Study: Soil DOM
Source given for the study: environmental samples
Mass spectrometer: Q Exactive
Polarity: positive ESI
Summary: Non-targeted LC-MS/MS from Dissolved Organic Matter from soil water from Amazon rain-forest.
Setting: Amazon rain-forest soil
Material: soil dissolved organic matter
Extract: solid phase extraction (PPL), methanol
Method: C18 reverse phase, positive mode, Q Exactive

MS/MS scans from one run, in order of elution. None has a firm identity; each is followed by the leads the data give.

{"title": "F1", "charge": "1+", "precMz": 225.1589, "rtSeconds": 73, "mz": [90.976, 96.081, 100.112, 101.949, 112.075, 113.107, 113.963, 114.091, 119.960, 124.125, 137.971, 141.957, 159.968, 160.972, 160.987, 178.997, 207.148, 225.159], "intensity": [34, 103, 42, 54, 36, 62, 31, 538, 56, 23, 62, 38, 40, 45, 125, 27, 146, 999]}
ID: Tentative composition C12H21N2O2+. This ion alone may not settle the call. (p = 0.64).
Fragment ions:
96.081 = C6H10N+
100.112 = C6H14N+
112.075 = C6H10NO+
113.107 = C6H13N2+
114.091 = C6H12NO+
207.148 = C12H19N2O+ loss of H2O
225.159 = precursor

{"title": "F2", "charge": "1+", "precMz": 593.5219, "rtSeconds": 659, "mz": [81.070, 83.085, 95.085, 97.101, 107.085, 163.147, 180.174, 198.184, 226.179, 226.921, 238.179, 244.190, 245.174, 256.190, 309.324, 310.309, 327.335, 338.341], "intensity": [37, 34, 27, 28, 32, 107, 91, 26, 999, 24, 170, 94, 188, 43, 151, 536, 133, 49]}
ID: Tentative composition C36H69N2O4+. (p = 0.51).
Fragment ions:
163.147 = C12H19+
180.174 = C12H22N+
226.179 = C13H24NO2+
238.179 = C14H24NO2+
244.190 = C13H26NO3+
245.174 = C13H25O4+
256.190 = C14H26NO3+
310.309 = C20H40NO+
327.335 = C20H43N2O+
338.341 = C22H44NO+

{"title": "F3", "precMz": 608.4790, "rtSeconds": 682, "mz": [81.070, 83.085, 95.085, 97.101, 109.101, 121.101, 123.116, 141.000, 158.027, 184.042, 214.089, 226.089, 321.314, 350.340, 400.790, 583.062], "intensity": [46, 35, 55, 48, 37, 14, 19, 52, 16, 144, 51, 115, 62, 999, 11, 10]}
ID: Fragments with one fitting formula: 95.085 C7H11+. Ranked ion formulas (unconfirmed): C35H66N3O3S+ (88% of fragment height).

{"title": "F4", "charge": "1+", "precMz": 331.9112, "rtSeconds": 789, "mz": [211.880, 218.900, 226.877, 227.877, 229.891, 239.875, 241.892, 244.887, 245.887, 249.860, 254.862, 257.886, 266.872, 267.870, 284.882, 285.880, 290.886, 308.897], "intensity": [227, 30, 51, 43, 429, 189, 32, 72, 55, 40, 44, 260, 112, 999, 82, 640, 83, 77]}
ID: Reads as inorganic or metal-containing ion. (p = 0.80)
